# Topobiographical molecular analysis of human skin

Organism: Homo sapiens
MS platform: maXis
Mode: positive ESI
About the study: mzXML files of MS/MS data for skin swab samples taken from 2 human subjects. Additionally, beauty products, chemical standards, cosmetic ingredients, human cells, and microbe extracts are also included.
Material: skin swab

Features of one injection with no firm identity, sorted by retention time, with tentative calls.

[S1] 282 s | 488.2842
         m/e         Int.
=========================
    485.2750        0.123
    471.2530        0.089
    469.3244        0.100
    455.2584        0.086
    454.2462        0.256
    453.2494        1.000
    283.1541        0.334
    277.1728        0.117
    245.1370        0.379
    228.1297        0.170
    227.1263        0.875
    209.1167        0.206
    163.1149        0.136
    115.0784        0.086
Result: Ion formula probably C24H42NO9+.
Fragment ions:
- m/z 209.1167 C12H17O3+
- m/z 227.1263 C12H19O4+
- m/z 245.1370 C12H21O5+
- m/z 283.1541 C15H23O5+
- m/z 453.2494 C24H37O8+ (loss of H2O + NH3)
- m/z 454.2462 C23H36NO8+ (loss of CH6O)
- m/z 471.2530 C24H39O9+ (loss of NH3)

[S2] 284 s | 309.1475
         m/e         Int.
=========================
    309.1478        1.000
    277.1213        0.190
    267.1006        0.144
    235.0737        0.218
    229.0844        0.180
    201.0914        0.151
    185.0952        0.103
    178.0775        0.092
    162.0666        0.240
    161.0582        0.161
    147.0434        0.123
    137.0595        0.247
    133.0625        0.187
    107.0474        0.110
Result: Likely formula C20H20O3 ([M+H]+, ion C20H21O3+).
Fragment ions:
- m/z 107.0474 C7H7O+
- m/z 133.0625 C9H9O+
- m/z 137.0595 C8H9O2+
- m/z 147.0434 C9H7O2+
- m/z 161.0582 C10H9O2+
- m/z 185.0952 C13H13O+
- m/z 201.0914 C13H13O2+
- m/z 229.0844 C14H13O3+ (loss of C6H8)
- m/z 235.0737 C16H11O2+ (loss of C4H10O)
- m/z 267.1006 C17H15O3+ (loss of C3H6)
- m/z 277.1213 C19H17O2+ (loss of CH4O)
- m/z 309.1478 C20H21O3+ precursor

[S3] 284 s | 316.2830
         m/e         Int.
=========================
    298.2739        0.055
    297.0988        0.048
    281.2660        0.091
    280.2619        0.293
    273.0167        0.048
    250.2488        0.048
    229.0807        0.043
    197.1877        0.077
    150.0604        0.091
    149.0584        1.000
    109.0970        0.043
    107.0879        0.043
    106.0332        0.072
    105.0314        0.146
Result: Ion formula probably C18H38NO3+.

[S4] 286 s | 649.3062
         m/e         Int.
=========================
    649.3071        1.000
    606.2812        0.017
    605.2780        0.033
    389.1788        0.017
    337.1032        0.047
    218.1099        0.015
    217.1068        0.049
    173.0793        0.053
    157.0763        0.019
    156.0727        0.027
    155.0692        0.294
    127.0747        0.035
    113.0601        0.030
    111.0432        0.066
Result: Ion formula probably C30H49O15+.
Fragment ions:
- m/z 111.0432 C6H7O2+
- m/z 113.0601 C6H9O2+
- m/z 127.0747 C7H11O2+
- m/z 155.0692 C8H11O3+
- m/z 173.0793 C8H13O4+
- m/z 217.1068 C10H17O5+
- m/z 389.1788 C18H29O9+
- m/z 605.2780 C28H45O14+ (loss of C2H4O)
- m/z 649.3071 C30H49O15+ precursor
Chance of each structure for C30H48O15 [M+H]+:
- O=C1CCCCC(=O)OCCOCCOC(=O)CCCCC(=O)OCCOCCOC(=O)CCCCC(=O)OCCOCCO1 (in silico) (22%)
- something else (78%)

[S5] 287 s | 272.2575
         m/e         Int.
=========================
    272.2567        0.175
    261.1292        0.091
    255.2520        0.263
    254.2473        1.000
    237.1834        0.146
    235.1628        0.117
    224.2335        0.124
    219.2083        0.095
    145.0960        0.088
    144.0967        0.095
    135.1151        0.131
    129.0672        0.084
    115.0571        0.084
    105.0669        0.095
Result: Ion formula probably C16H34NO2+.
Fragment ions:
- m/z 135.1151 C10H15+
- m/z 219.2083 C16H27+ (loss of 2 H2O + NH3)
- m/z 224.2335 C15H30N+ (loss of CH4O2)
- m/z 254.2473 C16H32NO+ (loss of H2O)
- m/z 272.2567 C16H34NO2+ precursor

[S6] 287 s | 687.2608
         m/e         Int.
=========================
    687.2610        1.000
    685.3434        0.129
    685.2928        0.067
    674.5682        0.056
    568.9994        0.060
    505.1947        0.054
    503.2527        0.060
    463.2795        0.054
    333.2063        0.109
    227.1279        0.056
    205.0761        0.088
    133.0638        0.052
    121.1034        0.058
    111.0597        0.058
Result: Ion formula probably C30H48KO15+. Another ion of the same compound would help confirm this.

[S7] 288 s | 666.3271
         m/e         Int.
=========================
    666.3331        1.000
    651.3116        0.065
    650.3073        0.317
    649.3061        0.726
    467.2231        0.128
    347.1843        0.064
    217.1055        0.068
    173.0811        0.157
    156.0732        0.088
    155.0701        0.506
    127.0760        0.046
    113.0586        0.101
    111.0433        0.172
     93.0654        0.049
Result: Likely formula C30H48O15 ([M+NH4]+, ion C30H52NO15+). A better scan would help confirm this.
Fragment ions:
- m/z 111.0433 C6H7O2+
- m/z 113.0586 C6H9O2+
- m/z 127.0760 C7H11O2+
- m/z 155.0701 C8H11O3+
- m/z 173.0811 C8H13O4+
- m/z 217.1055 C10H17O5+
- m/z 347.1843 C20H27O5+
- m/z 649.3061 C30H49O15+ (loss of NH3)
- m/z 666.3331 C30H52NO15+ precursor
Chance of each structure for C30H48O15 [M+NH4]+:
- O=C1CCCCC(=O)OCCOCCOC(=O)CCCCC(=O)OCCOCCOC(=O)CCCCC(=O)OCCOCCO1 (in silico) (15%)
- something else (85%)

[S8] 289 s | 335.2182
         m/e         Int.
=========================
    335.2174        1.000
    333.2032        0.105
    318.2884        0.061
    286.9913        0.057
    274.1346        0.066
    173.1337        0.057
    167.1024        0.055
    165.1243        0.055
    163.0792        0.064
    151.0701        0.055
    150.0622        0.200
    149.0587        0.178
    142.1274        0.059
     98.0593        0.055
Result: Ion formula probably C20H31O4+. A better scan would help confirm this.

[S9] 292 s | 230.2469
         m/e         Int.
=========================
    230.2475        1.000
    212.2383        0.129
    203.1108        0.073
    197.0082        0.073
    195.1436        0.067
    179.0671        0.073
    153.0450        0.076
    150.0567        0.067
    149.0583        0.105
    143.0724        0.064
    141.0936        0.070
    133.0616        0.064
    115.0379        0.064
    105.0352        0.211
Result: Ion formula probably C14H32NO+. A better scan would help confirm this.

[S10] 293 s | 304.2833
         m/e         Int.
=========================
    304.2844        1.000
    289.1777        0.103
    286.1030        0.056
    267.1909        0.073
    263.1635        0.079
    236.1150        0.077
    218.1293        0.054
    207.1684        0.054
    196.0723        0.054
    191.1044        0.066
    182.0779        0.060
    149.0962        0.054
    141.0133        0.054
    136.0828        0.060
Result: Ion formula probably C17H38NO3+. A better scan would help confirm this.

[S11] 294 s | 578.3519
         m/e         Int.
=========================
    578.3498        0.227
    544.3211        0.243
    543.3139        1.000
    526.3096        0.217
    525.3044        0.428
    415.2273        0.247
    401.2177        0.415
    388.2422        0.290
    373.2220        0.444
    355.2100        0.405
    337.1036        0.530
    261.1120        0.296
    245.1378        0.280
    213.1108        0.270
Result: Ion formula probably C28H52NO11+. A better scan would help confirm this.
Fragment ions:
- m/z 213.1108 C11H17O4+
- m/z 245.1378 C12H21O5+
- m/z 261.1120 C15H17O4+
- m/z 355.2100 C19H31O6+
- m/z 373.2220 C19H33O7+
- m/z 401.2177 C20H33O8+
- m/z 415.2273 C21H35O8+
- m/z 525.3044 C28H45O9+ (loss of 2 H2O + NH3)
- m/z 543.3139 C28H47O10+ (loss of H2O + NH3)
- m/z 578.3498 C28H52NO11+ precursor

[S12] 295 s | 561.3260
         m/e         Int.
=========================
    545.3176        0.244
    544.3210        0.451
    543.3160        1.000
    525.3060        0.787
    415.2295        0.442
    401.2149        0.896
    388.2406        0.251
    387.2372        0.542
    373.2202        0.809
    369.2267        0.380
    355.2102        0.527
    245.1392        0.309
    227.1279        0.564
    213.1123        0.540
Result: Ion formula probably C28H49O11+.
Fragment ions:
- m/z 213.1123 C11H17O4+
- m/z 227.1279 C12H19O4+
- m/z 245.1392 C12H21O5+
- m/z 355.2102 C19H31O6+
- m/z 369.2267 C20H33O6+
- m/z 373.2202 C19H33O7+
- m/z 387.2372 C20H35O7+
- m/z 401.2149 C20H33O8+
- m/z 415.2295 C21H35O8+
- m/z 525.3060 C28H45O9+ (loss of 2 H2O)
- m/z 543.3160 C28H47O10+ (loss of H2O)

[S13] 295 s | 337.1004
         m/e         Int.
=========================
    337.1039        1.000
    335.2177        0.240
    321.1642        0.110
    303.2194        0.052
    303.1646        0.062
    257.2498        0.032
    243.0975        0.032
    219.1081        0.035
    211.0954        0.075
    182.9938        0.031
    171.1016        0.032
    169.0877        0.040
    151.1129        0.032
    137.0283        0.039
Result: Ion formula probably C18H18NaO5+. Another ion of the same compound would help confirm this.

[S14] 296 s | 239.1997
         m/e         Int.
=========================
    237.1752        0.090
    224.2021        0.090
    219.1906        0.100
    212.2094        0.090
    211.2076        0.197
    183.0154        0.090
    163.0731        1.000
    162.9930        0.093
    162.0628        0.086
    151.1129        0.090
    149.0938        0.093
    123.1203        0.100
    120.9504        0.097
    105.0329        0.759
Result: Ion formula probably C15H27O2+. A better scan would help confirm this. Some main peaks are unassigned, so the spectrum may be mixed.

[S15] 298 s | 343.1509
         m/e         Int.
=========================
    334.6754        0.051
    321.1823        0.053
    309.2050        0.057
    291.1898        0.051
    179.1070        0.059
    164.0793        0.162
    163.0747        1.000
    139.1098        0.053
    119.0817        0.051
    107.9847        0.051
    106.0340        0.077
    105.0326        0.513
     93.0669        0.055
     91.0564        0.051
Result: Likely Di(propylene glycol) dibenzoate, CC(COCC(C)OC(=O)c1ccccc1)OC(=O)c1ccccc1 or a close isomer (C20H22O5, [M+H]+).
Fragment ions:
- m/z 105.0326 C7H5O+
- m/z 139.1098 C9H15O+
- m/z 163.0747 C10H11O2+
- m/z 179.1070 C11H15O2+
Chance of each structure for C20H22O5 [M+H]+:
- Di(propylene glycol) dibenzoate, CC(COCC(C)OC(=O)c1ccccc1)OC(=O)c1ccccc1 (43%)
- 2-(2-benzoyloxypropoxy)propyl benzoate, CC(COC(=O)c1ccccc1)OCC(C)OC(=O)c1ccccc1 (18%)
- 3-(3-benzoyloxypropoxy)propyl benzoate, O=C(OCCCOCCCOC(=O)c1ccccc1)c1ccccc1 (7%)
- something else (32%)

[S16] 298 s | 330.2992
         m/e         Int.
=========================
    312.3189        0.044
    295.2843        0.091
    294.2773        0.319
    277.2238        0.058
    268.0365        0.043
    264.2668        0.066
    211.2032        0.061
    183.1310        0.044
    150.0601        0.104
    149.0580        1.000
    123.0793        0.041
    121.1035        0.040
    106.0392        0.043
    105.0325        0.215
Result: Ion formula probably C19H40NO3+. Some main peaks are unassigned, so the spectrum may be mixed.

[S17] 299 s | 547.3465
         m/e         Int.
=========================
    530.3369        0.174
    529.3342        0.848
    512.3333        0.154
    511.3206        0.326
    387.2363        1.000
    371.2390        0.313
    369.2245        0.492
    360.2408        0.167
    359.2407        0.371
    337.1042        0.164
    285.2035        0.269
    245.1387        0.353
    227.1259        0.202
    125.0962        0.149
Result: Ion formula probably C28H51O10+.
Fragment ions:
- m/z 125.0962 C8H13O+
- m/z 227.1259 C12H19O4+
- m/z 245.1387 C12H21O5+
- m/z 285.2035 C16H29O4+
- m/z 359.2407 C19H35O6+
- m/z 369.2245 C20H33O6+
- m/z 371.2390 C20H35O6+
- m/z 387.2363 C20H35O7+
- m/z 511.3206 C28H47O8+ (loss of 2 H2O)
- m/z 529.3342 C28H49O9+ (loss of H2O)

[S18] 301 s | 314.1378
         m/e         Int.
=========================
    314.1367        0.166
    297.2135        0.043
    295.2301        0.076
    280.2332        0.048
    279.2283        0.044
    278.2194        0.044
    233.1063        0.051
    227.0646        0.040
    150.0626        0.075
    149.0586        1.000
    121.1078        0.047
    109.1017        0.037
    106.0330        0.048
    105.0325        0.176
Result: Ion formula probably C18H20NO4+.
Fragment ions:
- m/z 105.0325 C7H5O+
- m/z 149.0586 C9H9O2+
- m/z 314.1367 C18H20NO4+ precursor

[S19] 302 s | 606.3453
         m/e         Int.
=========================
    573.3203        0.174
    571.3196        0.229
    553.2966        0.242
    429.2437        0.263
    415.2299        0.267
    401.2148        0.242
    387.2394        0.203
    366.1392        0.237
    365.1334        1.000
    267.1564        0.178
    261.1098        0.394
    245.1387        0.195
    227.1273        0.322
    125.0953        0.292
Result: Ion formula probably C29H52NO12+. A better scan would help confirm this.
Fragment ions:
- m/z 125.0953 C8H13O+
- m/z 227.1273 C12H19O4+
- m/z 245.1387 C12H21O5+
- m/z 261.1098 C15H17O4+
- m/z 267.1564 C15H23O4+
- m/z 387.2394 C20H35O7+
- m/z 401.2148 C20H33O8+
- m/z 415.2299 C21H35O8+
- m/z 429.2437 C22H37O8+
- m/z 553.2966 C29H45O10+ (loss of 2 H2O + NH3)

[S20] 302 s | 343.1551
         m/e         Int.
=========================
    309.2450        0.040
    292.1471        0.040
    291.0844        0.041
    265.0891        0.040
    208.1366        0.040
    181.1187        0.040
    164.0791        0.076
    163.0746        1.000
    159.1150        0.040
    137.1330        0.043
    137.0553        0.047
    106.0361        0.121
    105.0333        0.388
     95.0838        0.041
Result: Likely Di(propylene glycol) dibenzoate, CC(COCC(C)OC(=O)c1ccccc1)OC(=O)c1ccccc1 or a close isomer (C20H22O5, [M+H]+). Class: Benzene and substituted derivatives.
Fragment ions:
- m/z 95.0838 C7H11+
- m/z 105.0333 C7H5O+
- m/z 137.1330 C10H17+
- m/z 163.0746 C10H11O2+
Chance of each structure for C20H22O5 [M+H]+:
- Di(propylene glycol) dibenzoate, CC(COCC(C)OC(=O)c1ccccc1)OC(=O)c1ccccc1 (28%)
- 2-(2-benzoyloxypropoxy)propyl benzoate, CC(COC(=O)c1ccccc1)OCC(C)OC(=O)c1ccccc1 (11%)
- 3-(3-benzoyloxypropoxy)propyl benzoate, O=C(OCCCOCCCOC(=O)c1ccccc1)c1ccccc1 (10%)
- 2-(1-benzoyloxypropan-2-yloxy)propyl benzoate, CC(COC(=O)c1ccccc1)OC(C)COC(=O)c1ccccc1 (9%)
- something else (42%)

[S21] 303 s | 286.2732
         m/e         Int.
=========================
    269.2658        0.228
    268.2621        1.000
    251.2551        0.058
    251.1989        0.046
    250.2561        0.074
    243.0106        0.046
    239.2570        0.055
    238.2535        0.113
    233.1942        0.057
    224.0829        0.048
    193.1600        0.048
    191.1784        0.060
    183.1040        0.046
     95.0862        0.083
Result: Likely formula C17H35NO2 ([M+H]+, ion C17H36NO2+).
Fragment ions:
- m/z 95.0862 C7H11+
- m/z 191.1784 C14H23+ (loss of C3H13NO2)
- m/z 238.2535 C16H32N+ (loss of CH4O2)
- m/z 268.2621 C17H34NO+ (loss of H2O)

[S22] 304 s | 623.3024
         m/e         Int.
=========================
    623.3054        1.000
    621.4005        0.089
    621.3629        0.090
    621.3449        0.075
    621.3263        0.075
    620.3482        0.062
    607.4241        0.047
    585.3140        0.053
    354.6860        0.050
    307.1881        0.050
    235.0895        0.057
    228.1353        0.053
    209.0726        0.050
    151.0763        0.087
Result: Ion formula probably C30H48NaO12+. Another ion of the same compound would help confirm this.
Fragment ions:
- m/z 151.0763 C9H11O2+
- m/z 623.3054 C30H48NaO12+ precursor

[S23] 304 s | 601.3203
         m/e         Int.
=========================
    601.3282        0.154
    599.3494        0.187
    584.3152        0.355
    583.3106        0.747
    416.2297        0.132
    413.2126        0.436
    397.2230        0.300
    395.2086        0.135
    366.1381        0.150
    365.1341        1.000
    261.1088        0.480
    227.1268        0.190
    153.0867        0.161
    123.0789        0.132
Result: Ion formula probably C30H49O12+. A better scan would help confirm this.
Fragment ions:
- m/z 123.0789 C8H11O+
- m/z 227.1268 C12H19O4+
- m/z 261.1088 C15H17O4+
- m/z 395.2086 C21H31O7+
- m/z 397.2230 C21H33O7+
- m/z 413.2126 C21H33O8+
- m/z 583.3106 C30H47O11+ (loss of H2O)

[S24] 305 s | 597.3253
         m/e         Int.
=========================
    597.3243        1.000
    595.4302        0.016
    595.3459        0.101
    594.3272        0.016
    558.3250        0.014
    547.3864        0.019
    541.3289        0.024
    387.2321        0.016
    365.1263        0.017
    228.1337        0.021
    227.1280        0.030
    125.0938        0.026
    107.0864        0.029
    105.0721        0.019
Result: Ion formula C29H50NaO11+; adduct and structure open. Another ion of the same compound would help confirm this.

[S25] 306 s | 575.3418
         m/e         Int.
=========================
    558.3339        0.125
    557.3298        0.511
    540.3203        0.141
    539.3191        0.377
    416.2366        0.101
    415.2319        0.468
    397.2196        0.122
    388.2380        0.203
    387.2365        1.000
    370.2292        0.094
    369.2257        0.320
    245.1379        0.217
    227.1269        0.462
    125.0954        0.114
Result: Ion formula probably C29H51O11+.
Fragment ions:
- m/z 125.0954 C8H13O+
- m/z 227.1269 C12H19O4+
- m/z 245.1379 C12H21O5+
- m/z 369.2257 C20H33O6+
- m/z 387.2365 C20H35O7+
- m/z 397.2196 C21H33O7+
- m/z 415.2319 C21H35O8+
- m/z 539.3191 C29H47O9+ (loss of 2 H2O)
- m/z 557.3298 C29H49O10+ (loss of H2O)

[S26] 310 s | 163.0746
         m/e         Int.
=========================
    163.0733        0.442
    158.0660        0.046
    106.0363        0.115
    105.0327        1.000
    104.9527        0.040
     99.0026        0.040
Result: Likely formula C10H10O2 ([M+H]+, ion C10H11O2+).
Fragment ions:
- m/z 105.0327 C7H5O+ (loss of C3H6O)
- m/z 163.0733 C10H11O2+ precursor
Chance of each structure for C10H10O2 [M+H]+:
- Allyl benzoate, C=CCOC(=O)c1ccccc1 (34%)
- Benzoylacetone, CC(=O)CC(=O)c1ccccc1 (5%)
- cyclopropyl benzoate, O=C(OC1CC1)c1ccccc1 (4%)
- something else (57%)

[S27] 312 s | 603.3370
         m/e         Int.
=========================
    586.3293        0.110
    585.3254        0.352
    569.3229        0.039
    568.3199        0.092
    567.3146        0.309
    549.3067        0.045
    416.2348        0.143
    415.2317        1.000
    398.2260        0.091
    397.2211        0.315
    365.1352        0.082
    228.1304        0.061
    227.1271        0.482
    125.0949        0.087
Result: Ion formula probably C30H51O12+.
Fragment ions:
- m/z 125.0949 C8H13O+
- m/z 227.1271 C12H19O4+
- m/z 397.2211 C21H33O7+
- m/z 415.2317 C21H35O8+
- m/z 549.3067 C30H45O9+ (loss of 3 H2O)
- m/z 567.3146 C30H47O10+ (loss of 2 H2O)
- m/z 585.3254 C30H49O11+ (loss of H2O)

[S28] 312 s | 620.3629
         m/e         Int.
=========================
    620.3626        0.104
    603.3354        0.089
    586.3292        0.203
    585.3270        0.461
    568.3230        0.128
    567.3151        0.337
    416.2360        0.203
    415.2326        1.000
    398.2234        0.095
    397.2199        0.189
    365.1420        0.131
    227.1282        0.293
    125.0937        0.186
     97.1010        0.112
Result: Ion formula probably C30H54NO12+.
Fragment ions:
- m/z 97.1010 C7H13+
- m/z 125.0937 C8H13O+
- m/z 227.1282 C12H19O4+
- m/z 365.1420 C15H25O10+
- m/z 397.2199 C21H33O7+
- m/z 415.2326 C21H35O8+
- m/z 567.3151 C30H47O10+ (loss of 2 H2O + NH3)
- m/z 585.3270 C30H49O11+ (loss of H2O + NH3)
- m/z 603.3354 C30H51O12+ (loss of NH3)
- m/z 620.3626 C30H54NO12+ precursor

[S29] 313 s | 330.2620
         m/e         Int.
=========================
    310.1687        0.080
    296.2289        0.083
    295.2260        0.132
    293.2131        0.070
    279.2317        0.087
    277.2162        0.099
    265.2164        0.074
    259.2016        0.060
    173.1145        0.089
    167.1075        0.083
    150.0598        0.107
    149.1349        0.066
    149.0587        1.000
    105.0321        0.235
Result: Ion formula probably C18H36NO4+.
Fragment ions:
- m/z 105.0321 C7H5O+
- m/z 149.0587 C9H9O2+
- m/z 167.1075 C10H15O2+
- m/z 173.1145 C9H17O3+
- m/z 259.2016 C18H27O+ (loss of H9NO3)
- m/z 265.2164 C17H29O2+ (loss of CH7NO2)
- m/z 277.2162 C18H29O2+ (loss of 2 H2O + NH3)
- m/z 295.2260 C18H31O3+ (loss of H2O + NH3)
